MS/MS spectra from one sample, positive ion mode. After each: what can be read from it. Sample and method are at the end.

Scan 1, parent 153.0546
65.0388 | 659 <C5H5+ (C3H4O3 lost)>; 67.0544 | 514 <C5H7+ (C3H2O3 lost)>; 69.0700 | 308;
79.0543 | 587 <C6H7+ (C2H2O3 lost)>; 81.0700 | 839 <C6H9+ (C2O3 lost)>; 83.0492 | 366;
93.0337 | 1045 <C6H5O+ (C2H4O2 lost)>; 93.0700 | 1953; 95.0492 | 865 <C6H7O+ (C2H2O2 lost)>;
95.0856 | 1660; 97.0285 | 1222 <C5H5O2+ (C3H4O lost)>; 97.0649 | 1766 <C6H9O+ (C2O2 lost)>;
107.0855 | 2472; 109.0646 | 378; 109.1012 | 1888;
110.0364 | 416; 111.0441 | 10000 <C6H7O2+ (C2H2O lost)>; 111.0805 | 1242;
117.0698 | 352; 121.0285 | 1121 <C7H5O2+ (CH4O lost)>; 125.0598 | 8008 <C7H9O2+ (CO lost)>;
125.0963 | 1309; 135.0442 | 517 <C8H7O2+ (H2O lost)>; 135.0806 | 1643;
135.1170 | 2544; 153.0547 | 7529 <C8H9O3+ (precursor)>
Likely formula C8H8O3 ([M+H]+, ion C8H9O3+). Confidence 0.74. Observed at 22.0 min.

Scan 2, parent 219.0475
53.0389 | 674 <C4H5+ (C8H6O2S lost)>; 53.9820 | 345; 95.0492 | 4412 <C6H7O+ (C6H4OS lost)>;
105.0448 | 1284; 107.1320 | 466; 126.1707 | 477;
141.0007 | 7690 <C6H5O2S+ (piece *S(=O)(=O)c1ccccc1)>; 153.1272 | 435; 203.1444 | 510;
215.0244 | 527; 219.0476 | 10000 <C12H11O2S+ (precursor)>
Likely Diphenylsulfone, O=S(=O)(c1ccccc1)c1ccccc1 (C12H10O2S, [M+H]+). Class: Benzene and substituted derivatives. Confidence 0.89. Observed at 22.1 min.
Ranked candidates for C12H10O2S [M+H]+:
- Diphenylsulfone, O=S(=O)(c1ccccc1)c1ccccc1, p=0.89
- something else, p=0.11

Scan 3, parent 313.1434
81.9362 | 568; 91.0544 | 10000 <C7H7+>; 149.0235 | 6592 <C8H5O3+ (C11H16O lost)>;
169.9908 | 626; 182.7844 | 536; 217.9026 | 2230;
253.1951 | 2864; 304.1730 | 786
Tentatively Benzyl butyl phthalate, CCCCOC(=O)c1ccccc1C(=O)OCc1ccccc1 or a related isomer (C19H20O4, [M+H]+). Class: Benzene and substituted derivatives. Confidence 0.66. Observed at 22.1 min.
Ranked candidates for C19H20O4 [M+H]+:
- Benzyl butyl phthalate, CCCCOC(=O)c1ccccc1C(=O)OCc1ccccc1, p=0.66
- something else, p=0.34

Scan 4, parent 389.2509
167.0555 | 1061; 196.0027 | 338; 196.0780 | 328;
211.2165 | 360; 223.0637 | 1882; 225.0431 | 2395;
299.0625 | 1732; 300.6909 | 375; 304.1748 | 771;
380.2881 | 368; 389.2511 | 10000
Likely siloxane background ion. Confidence 0.95. Observed at 22.1 min.

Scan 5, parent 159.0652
55.0546 | 1022 <C4H7+ (C3H4O4 lost)>; 57.0339 | 3796 <C3H5O+ (C4H6O3 lost)>; 69.0700 | 960 <C5H9+ (C2H2O4 lost)>;
71.0492 | 737 <C4H7O+ (C3H4O3 lost)>; 71.9904 | 677; 81.0700 | 4434 <C6H9+ (CH2O4 lost)>;
83.8970 | 768; 89.0597 | 1265 <C4H9O2+ (C3H2O2 lost)>; 90.9767 | 1901;
95.0856 | 7202; 97.0648 | 1102 <C6H9O+ (CH2O3 lost)>; 99.0441 | 1298 <C5H7O2+ (C2H4O2 lost)>;
99.0803 | 2627; 103.0752 | 1483 <C5H11O2+ (C2O2 lost)>; 105.1362 | 781;
113.0598 | 1616 <C6H9O2+ (CH2O2 lost)>; 113.0961 | 2015; 117.0546 | 2395 <C5H9O3+ (C2H2O lost)>;
123.0803 | 1476; 127.0757 | 1770; 130.9663 | 651;
131.0856 | 1470; 140.0798 | 725; 141.0910 | 2888;
150.0241 | 733; 159.0653 | 10000 <C7H11O4+ (precursor)>
Composition C7H11O4+; not identified further. May be an in-source fragment. Confidence 0.99. Observed at 22.1 min.

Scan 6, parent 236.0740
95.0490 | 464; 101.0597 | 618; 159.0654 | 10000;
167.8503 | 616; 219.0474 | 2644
Ion formula probably C12H14NO2S+. Another ion of the same compound would help confirm this. Much of the strong signal is not assigned to this ion. Observed at 22.1 min.

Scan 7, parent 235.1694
57.0702 | 565 <C4H9+ (C11H14O2 lost)>; 62.0106 | 430; 65.0785 | 351;
101.0599 | 1495 <C5H9O2+ (C10H14 lost)>; 179.1073 | 1813 <C11H15O2+ (C4H8 lost)>; 235.1695 | 10000 <C15H23O2+ (precursor)>
Likely formula C15H22O2 ([M+H]+, ion C15H23O2+). Confidence 0.86. Observed at 22.1 min.
Ranked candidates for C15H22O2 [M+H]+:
- 3,5-Ditert-butyl-4-hydroxybenzaldehyde, CC(C)(C)c1cc(C=O)cc(C(C)(C)C)c1O, p=0.30
- something else, p=0.70

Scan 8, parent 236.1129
57.0339 | 453 <C3H5O+ (C6H13NO5 lost)>; 74.0518 | 457; 101.0600 | 663 <C5H9O2+ (C4H9NO4 lost)>;
131.9605 | 469; 141.0006 | 619; 150.8877 | 462;
159.0653 | 10000 <C7H11O4+ (C2H7NO2 lost)>; 215.0231 | 2786; 219.0475 | 1458
Likely triacetin, CC(=O)OCC(COC(C)=O)OC(C)=O (C9H14O6, [M+NH4]+). Confidence 0.78. Observed at 22.1 min.
Ranked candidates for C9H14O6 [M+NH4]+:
- triacetin, CC(=O)OCC(COC(C)=O)OC(C)=O, p=0.78
- 1,1-diacetyloxypropan-2-yl acetate, CC(=O)OC(C)C(OC(C)=O)OC(C)=O, p=0.08
- something else, p=0.14

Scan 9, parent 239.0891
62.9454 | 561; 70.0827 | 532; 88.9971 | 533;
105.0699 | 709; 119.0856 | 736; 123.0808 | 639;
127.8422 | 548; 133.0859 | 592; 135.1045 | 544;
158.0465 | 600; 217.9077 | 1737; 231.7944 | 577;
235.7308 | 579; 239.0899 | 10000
Composition C10H16NaO5+; not identified further. Another ion of the same compound would help confirm this. Observed at 22.2 min.

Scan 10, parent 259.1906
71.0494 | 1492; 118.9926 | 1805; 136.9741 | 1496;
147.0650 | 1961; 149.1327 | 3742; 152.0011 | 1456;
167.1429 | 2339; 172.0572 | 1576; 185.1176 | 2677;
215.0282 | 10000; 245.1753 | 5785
Fragments with one fitting formula: 167.1429 C11H19O+, 71.0494 C4H7O+. No formula scored well. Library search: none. Observed at 22.2 min.

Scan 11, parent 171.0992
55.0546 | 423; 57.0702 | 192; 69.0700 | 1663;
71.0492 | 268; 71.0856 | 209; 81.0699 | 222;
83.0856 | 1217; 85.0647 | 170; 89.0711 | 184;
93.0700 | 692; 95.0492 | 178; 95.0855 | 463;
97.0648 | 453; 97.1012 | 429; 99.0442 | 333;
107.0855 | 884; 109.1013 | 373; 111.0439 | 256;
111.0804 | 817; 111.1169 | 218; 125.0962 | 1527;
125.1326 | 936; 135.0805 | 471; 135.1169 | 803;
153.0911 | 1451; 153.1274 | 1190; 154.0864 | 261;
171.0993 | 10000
Fragments with one fitting formula: 111.0439 C6H7O2+, 99.0442 C5H7O2+, 97.0648 C6H9O+, 95.0492 C6H7O+, 71.0856 C5H11+, 57.0702 C4H9+. No formula scored well. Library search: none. Observed at 22.3 min.

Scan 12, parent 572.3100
65.9347 | 363; 68.0917 | 320; 81.0700 | 1230 <C6H9+>;
83.0856 | 834 <C6H11+>; 93.0700 | 443 <C7H9+>; 95.0857 | 875 <C7H11+>;
97.1014 | 752 <C7H13+>; 109.1015 | 772 <C8H13+>; 111.1170 | 357;
121.1014 | 1537 <C9H13+>; 123.1170 | 1117 <C9H15+>; 126.1278 | 359;
132.1710 | 471; 135.1167 | 2576 <C10H15+>; 137.1326 | 803 <C10H17+>;
149.1329 | 1416 <C11H17+>; 153.1278 | 606 <C10H17O+>; 163.1485 | 689 <C12H19+>;
219.2110 | 4373 <C16H27+>; 221.7802 | 522; 237.2215 | 10000 <C16H29O+>;
255.2322 | 2151 <C16H31O2+>; 311.2583 | 7310 <C19H35O3+>; 329.2690 | 5376 <C19H37O4+>;
537.2757 | 464
Likely the lipid SQMG 16:1 (C25H46O11S, [M+NH4]+). Confidence 0.78. Observed at 22.3 min.

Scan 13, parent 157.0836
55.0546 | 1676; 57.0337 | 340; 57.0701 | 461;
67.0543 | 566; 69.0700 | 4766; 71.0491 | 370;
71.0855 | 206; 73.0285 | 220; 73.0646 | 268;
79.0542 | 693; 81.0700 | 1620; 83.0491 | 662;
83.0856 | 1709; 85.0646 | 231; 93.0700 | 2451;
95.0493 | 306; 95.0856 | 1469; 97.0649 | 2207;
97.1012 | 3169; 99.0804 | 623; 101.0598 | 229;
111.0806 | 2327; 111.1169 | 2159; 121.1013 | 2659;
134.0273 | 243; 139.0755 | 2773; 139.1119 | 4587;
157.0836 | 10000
Likely formula C6H14O3 ([M+Na]+, ion C6H14NaO3+). Observed at 22.3 min.

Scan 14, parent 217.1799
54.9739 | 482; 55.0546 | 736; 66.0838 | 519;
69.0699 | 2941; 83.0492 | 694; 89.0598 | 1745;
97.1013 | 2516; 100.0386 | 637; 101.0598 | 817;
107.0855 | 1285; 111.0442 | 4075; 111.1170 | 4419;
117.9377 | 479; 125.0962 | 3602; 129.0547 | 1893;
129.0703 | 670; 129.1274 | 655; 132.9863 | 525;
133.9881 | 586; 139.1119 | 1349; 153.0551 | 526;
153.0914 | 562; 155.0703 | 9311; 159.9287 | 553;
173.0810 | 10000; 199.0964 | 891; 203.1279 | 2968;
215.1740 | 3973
Likely formula C12H24O3 ([M+H]+, ion C12H25O3+). Observed at 22.3 min.

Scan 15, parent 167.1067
67.9218 | 472; 79.0543 | 728 <C6H7+ (C4H8O2 lost)>; 80.0554 | 495;
81.0701 | 690 <C6H9+ (C4H6O2 lost)>; 93.0701 | 1780 <C7H9+ (C3H6O2 lost)>; 97.0287 | 891 <C5H5O2+ (C5H10 lost)>;
97.0646 | 472 <C6H9O+ (C4H6O lost)>; 105.0336 | 1106 <C7H5O+ (C3H10O lost)>; 107.0855 | 2769 <C8H11+ (C2H4O2 lost)>;
109.0649 | 809 <C7H9O+ (C3H6O lost)>; 109.1014 | 727 <C8H13+ (C2H2O2 lost)>; 111.0207 | 3875;
121.0658 | 612 <C8H9O+ (C2H6O lost)>; 121.1013 | 1873 <C9H13+ (CH2O2 lost)>; 123.0805 | 571 <C8H11O+ (C2H4O lost)>;
125.0600 | 597 <C7H9O2+ (C3H6 lost)>; 125.0961 | 752 <C8H13O+ (C2H2O lost)>; 139.0517 | 823;
139.0755 | 1810 <C8H11O2+ (C2H4 lost)>; 149.0235 | 4485; 149.0456 | 831;
149.0963 | 2194 <C10H13O+ (H2O lost)>; 149.1327 | 1927; 167.1068 | 10000 <C10H15O2+ (precursor)>
Likely formula C10H14O2 ([M+H]+, ion C10H15O2+). Confidence 0.72. Observed at 22.3 min.

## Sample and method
Mass spectrometer: Q Exactive HF
Run type: blank
Method: positive mode LC-MS/MS, Q Exactive HF
Study: DOM Interlab-LCMS 2021 - Lab24
Keywords: InterLab Study, DOM
